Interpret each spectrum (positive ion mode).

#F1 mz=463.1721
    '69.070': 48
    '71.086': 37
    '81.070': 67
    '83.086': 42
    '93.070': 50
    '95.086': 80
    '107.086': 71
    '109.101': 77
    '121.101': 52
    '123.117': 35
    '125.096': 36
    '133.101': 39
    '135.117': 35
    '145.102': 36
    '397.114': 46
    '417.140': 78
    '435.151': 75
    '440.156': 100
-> Small ions: 109.101 C8H13+, 107.086 C8H11+, 95.086 C7H11+, 93.070 C7H9+, 83.086 C6H11+, 81.070 C6H9+, 71.086 C5H11+, 69.070 C5H9+. Elutes at 5.2 min.

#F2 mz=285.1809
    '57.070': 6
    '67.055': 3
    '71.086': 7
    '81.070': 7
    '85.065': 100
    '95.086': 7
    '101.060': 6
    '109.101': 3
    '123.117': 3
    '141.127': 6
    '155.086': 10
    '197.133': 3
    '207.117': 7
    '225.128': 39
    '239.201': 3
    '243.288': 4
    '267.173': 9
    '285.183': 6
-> Small ions: 101.060 C5H9O2+, 95.086 C7H11+, 85.065 C5H9O+, 81.070 C6H9+, 71.086 C5H11+, 57.070 C4H9+. Elutes at 5.1 min.

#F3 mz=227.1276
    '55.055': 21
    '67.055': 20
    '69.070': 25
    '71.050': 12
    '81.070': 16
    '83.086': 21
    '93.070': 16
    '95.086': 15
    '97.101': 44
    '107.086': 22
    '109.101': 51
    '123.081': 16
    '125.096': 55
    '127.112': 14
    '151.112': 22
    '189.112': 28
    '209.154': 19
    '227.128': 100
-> Neutral losses: C5H8O4 to 95.086, C6H10O4 to 81.070. Main product ions: 125.096 C8H13O+, 109.101 C8H13+, 97.101 C7H13+. Ion C12H19O4+, likely [M+H]+ of C12H18O4; structure open. Confidence 0.75. Elutes at 5.0 min.

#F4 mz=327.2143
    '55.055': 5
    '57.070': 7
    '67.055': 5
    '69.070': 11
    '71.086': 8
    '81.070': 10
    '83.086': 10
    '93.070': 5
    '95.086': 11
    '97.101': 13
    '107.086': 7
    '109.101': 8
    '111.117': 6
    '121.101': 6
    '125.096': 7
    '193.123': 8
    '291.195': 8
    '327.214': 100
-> Ion formula probably C16H32NaO5+. Confidence 0.78. Elutes at 5.1 min.

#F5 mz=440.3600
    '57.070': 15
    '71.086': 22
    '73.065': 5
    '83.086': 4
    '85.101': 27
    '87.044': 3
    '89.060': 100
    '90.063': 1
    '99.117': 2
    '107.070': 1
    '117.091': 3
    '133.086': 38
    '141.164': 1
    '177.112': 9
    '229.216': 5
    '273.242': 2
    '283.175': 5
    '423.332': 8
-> Tentatively CCCCCCCCCCOCCOCCOCCOCCOCCOCCO or a related isomer (C22H46O7, [M+NH4]+). Class: Organooxygen compounds. Confidence 0.64. Elutes at 5.2 min.
Ranked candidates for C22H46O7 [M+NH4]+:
CCCCCCCCCCOCCOCCOCCOCCOCCOCCO, p=0.64
CC(C)CCCCCCCOCCOCCOCCOCCOCCOCCO, p=0.06
not listed, p=0.30

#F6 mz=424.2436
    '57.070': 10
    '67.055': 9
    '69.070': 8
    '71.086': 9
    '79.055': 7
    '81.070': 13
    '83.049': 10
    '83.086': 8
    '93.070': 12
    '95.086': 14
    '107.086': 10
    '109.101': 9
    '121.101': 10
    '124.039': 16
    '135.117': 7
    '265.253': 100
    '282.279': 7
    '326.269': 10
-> Small ions: 124.039 C6H6NO2+, 107.086 C8H11+, 95.086 C7H11+, 93.070 C7H9+, 83.049 C5H7O+, 81.070 C6H9+, 67.055 C5H7+, 57.070 C4H9+. Tentative formulas, best first: C19H39NO7P+, score 0.21; C21H34N3O6+, score 0.21. Elutes at 5.0 min.

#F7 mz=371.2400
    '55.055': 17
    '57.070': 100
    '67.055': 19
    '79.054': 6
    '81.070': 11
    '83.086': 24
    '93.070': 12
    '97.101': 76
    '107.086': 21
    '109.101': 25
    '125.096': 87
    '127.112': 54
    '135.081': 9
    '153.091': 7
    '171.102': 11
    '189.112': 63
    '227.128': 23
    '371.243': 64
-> Fragment formulas: 189.112 C9H17O4+, 125.096 C8H13O+, 97.101 C7H13+, 57.070 C4H9+. Ion formula probably C20H35O6+. Confidence 0.88. Elutes at 5.0 min.

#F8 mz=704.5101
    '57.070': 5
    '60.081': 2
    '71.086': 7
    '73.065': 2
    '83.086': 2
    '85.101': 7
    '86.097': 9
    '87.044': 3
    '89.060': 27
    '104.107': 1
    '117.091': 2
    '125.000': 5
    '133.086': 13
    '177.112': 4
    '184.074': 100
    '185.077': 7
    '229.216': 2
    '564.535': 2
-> Small ions: 89.060 C4H9O2+, 86.097 C5H12N+, 85.101 C6H13+, 71.086 C5H11+, 57.070 C4H9+. Often a marker: 89.060 (polyethylene glycol unit); isomers are possible. Elutes at 5.2 min.

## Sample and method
Organism: Homo sapiens
Mass spectrometer: Q Exactive
Run details: extract: ethanol-water (9:1); material: oral cavity; clinical group: healthy; method: C18 positive ESI, Q Exactive
Data set: Amerindians UrbanizationGradient
